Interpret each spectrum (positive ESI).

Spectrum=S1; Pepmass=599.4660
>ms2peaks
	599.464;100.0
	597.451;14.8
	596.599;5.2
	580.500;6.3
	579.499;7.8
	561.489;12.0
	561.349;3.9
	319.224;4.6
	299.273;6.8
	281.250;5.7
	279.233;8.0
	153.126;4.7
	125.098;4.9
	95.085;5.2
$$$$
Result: Tentative composition C36H64NaO5+. This ion alone may not settle the call. It comes off at 712 s.

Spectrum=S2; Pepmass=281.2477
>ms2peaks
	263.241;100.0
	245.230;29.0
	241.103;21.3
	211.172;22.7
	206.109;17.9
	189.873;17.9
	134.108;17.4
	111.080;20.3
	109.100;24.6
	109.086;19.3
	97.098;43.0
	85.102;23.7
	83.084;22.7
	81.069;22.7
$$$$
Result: Tentative composition C18H33O2+. Some main peaks are unassigned, so the spectrum may be mixed. It comes off at 692 s.

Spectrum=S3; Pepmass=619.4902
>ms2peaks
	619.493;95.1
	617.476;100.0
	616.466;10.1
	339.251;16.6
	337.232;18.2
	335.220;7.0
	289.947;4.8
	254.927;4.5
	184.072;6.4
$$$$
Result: Tentative composition C36H68NaO6+. A better scan would help confirm this. It comes off at 688 s.

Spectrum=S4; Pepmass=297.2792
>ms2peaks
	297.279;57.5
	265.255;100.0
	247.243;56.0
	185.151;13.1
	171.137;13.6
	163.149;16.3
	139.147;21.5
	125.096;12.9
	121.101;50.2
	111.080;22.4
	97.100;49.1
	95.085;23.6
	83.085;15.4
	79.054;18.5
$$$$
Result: Composition C19H37O2+; not identified further. Class: Fatty Acyls. Estimated probability 0.91. It comes off at 709 s.
Peak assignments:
- 79.054: C6H7+
- 83.085: C6H11+
- 95.085: C7H11+
- 97.100: C7H13+
- 111.080: C7H11O+
- 121.101: C9H13+
- 125.096: C8H13O+
- 139.147: C10H19+
- 171.137: C10H19O2+
- 297.279: precursor

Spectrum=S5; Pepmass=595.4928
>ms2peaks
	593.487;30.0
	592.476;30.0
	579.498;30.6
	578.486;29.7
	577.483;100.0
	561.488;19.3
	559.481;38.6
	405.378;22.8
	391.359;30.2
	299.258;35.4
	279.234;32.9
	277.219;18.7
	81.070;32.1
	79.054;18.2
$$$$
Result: Tentative composition C36H67O6+. It comes off at 691 s.

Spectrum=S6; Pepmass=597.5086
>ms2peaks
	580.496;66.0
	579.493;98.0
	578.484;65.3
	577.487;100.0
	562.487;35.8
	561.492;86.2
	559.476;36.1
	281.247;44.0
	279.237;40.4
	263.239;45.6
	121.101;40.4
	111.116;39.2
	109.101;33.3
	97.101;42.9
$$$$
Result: Tentative composition C36H69O6+. It comes off at 689 s.

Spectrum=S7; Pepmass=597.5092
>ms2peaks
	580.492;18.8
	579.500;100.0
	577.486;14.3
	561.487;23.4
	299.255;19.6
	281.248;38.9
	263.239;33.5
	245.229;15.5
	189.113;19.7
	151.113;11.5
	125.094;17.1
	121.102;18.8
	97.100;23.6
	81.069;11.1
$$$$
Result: Tentative composition C36H69O6+. It comes off at 702 s.

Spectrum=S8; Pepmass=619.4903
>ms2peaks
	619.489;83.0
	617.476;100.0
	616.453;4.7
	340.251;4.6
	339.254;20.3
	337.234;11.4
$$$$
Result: Tentative composition C36H68NaO6+. A better scan would help confirm this. It comes off at 690 s.

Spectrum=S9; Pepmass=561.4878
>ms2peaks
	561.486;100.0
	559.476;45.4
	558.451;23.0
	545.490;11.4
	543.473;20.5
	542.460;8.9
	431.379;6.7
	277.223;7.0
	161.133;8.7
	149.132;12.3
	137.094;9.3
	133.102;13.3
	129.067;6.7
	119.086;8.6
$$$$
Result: Tentative composition C36H65O4+. It comes off at 703 s.

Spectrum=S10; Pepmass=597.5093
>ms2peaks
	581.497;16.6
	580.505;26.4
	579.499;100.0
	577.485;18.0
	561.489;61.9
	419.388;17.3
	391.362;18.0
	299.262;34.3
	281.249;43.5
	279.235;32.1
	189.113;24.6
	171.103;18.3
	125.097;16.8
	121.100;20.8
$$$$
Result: Precursor loses H2O to 579.499. No confident formula. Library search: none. It comes off at 704 s.

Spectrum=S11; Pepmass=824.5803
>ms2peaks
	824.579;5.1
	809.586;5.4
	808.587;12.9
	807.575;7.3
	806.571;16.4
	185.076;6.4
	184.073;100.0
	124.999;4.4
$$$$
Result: Probably PC 38:5;O, C46H82NO9P, as [M+H]+. Estimated probability 0.89. It comes off at 707 s.
Peak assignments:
- 124.999: C2H6O4P+
- 184.073: C5H15NO4P+
- 824.579: precursor

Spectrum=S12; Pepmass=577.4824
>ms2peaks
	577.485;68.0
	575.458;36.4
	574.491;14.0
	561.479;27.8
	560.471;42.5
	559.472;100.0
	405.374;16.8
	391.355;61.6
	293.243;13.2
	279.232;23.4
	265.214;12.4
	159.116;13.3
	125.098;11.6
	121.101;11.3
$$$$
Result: By mass alone: 121.101 C9H13+. No confident formula. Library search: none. It comes off at 712 s.

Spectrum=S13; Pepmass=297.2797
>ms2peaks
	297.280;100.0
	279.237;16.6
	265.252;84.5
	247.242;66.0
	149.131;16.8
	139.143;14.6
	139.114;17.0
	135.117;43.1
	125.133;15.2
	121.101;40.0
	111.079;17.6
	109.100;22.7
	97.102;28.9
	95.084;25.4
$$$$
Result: Composition C19H37O2+; not identified further. A better scan would help confirm this. Estimated probability 0.94. It comes off at 706 s.
Peak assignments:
- 95.084: C7H11+
- 97.102: C7H13+
- 109.100: C8H13+
- 121.101: C9H13+
- 125.133: C9H17+
- 135.117: C10H15+
- 247.242: C18H31+ loss of CH6O2
- 265.252: C18H33O+ loss of CH4O
- 297.280: precursor

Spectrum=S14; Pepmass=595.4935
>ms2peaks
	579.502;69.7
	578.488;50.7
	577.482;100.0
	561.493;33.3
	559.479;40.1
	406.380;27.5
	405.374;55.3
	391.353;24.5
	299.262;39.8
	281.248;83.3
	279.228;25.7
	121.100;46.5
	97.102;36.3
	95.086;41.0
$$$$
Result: Composition C36H67O6+; not identified further. It comes off at 696 s.

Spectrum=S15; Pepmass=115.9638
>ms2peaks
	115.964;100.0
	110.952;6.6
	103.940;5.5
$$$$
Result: Likely inorganic or metal-containing ion. A better scan would help confirm this. Estimated probability 0.78. It comes off at 719 s.

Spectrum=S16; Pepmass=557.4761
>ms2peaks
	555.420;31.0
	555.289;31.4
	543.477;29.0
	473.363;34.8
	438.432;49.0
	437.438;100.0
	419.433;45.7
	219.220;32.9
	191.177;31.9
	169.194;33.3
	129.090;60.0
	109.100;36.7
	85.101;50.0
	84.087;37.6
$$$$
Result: By mass alone: 169.194 C12H25+, 85.101 C6H13+. No confident formula. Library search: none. It comes off at 716 s.

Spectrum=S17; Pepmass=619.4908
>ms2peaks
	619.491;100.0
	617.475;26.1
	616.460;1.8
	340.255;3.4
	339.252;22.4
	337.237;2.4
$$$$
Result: Tentative composition C36H68NaO6+. A better scan would help confirm this. It comes off at 695 s.

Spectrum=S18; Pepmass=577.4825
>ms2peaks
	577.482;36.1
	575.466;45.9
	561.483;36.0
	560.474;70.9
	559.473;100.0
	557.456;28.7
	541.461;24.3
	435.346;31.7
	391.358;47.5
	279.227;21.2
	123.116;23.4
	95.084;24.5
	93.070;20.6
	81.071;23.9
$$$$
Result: Composition C36H65O5+; not identified further. A better scan would help confirm this. It comes off at 711 s.

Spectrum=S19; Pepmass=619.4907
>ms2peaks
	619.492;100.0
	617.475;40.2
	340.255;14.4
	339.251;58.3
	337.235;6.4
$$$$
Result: Tentative composition C36H68NaO6+. A better scan would help confirm this. Estimated probability 0.74. It comes off at 695 s.
Peak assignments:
- 337.235: C18H34NaO4+
- 339.251: C20H35O4+
- 619.492: precursor

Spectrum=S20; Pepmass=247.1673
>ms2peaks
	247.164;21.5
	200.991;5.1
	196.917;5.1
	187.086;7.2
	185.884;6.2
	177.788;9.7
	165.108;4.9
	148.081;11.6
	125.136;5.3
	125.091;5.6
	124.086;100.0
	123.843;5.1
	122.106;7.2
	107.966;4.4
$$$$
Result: Composition C12H19N6+; not identified further. A better scan would help confirm this. Estimated probability 0.97. It comes off at 713 s.
Peak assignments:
- 124.086: C6H10N3+
- 247.164: precursor

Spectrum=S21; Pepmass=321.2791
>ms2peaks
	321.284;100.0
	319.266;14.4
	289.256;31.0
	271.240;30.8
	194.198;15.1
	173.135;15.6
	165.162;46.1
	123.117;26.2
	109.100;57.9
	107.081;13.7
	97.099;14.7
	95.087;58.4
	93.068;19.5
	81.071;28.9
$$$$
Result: By mass alone: 123.117 C9H15+, 107.081 C3H11N2O2+. No confident formula. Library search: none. It comes off at 686 s.

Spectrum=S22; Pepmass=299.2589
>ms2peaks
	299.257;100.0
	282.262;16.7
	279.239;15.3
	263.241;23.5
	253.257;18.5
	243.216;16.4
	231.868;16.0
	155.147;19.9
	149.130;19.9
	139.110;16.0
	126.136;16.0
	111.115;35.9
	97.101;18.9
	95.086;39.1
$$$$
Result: Tentative composition C18H35O3+. A better scan would help confirm this. Some main peaks are unassigned, so the spectrum may be mixed. It comes off at 697 s.

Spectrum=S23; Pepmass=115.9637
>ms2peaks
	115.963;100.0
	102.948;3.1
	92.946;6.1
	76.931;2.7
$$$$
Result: Likely inorganic or metal-containing ion. A better scan would help confirm this. Estimated probability 0.78. It comes off at 686 s.

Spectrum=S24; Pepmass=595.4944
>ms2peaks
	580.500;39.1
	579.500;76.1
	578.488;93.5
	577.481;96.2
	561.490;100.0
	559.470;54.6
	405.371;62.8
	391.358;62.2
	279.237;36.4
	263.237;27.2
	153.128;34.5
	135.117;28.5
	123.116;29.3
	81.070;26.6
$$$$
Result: Tentative composition C36H67O6+. A better scan would help confirm this. It comes off at 694 s.

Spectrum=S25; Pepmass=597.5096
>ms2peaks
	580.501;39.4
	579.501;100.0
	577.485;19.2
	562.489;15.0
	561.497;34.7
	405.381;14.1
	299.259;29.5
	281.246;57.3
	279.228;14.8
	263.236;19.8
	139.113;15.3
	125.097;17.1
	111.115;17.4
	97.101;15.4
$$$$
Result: Composition C36H69O6+; not identified further. A better scan would help confirm this. It comes off at 700 s.

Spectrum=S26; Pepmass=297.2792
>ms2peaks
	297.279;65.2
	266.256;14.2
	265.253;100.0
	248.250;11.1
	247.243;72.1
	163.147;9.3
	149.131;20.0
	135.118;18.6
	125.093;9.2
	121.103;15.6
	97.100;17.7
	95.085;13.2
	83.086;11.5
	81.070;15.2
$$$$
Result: Composition C19H37O2+; not identified further. A better scan would help confirm this. It comes off at 708 s.

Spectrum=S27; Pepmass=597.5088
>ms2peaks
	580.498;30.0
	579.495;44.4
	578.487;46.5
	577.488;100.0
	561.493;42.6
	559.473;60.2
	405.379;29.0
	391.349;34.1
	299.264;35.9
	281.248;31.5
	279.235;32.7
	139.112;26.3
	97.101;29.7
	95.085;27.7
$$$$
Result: Tentative composition C36H69O6+. It comes off at 690 s.

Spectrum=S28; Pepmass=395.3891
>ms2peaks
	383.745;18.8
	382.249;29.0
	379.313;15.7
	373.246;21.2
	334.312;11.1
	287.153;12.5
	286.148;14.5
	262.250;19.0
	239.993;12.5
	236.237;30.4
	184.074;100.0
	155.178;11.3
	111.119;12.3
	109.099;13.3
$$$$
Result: No confident formula. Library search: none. It comes off at 703 s.

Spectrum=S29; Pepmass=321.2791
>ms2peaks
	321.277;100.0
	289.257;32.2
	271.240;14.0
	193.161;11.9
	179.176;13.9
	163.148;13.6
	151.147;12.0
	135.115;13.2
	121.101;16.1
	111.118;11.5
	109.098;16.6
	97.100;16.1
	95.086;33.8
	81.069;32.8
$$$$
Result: Composition C21H37O2+; not identified further. A better scan would help confirm this. It comes off at 685 s.

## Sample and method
Source: Homo sapiens
Acquired on: maXis 4G
Preparation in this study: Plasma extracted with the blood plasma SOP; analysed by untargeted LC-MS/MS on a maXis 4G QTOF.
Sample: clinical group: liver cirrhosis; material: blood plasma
Data set: Nobel twin study blood plasma
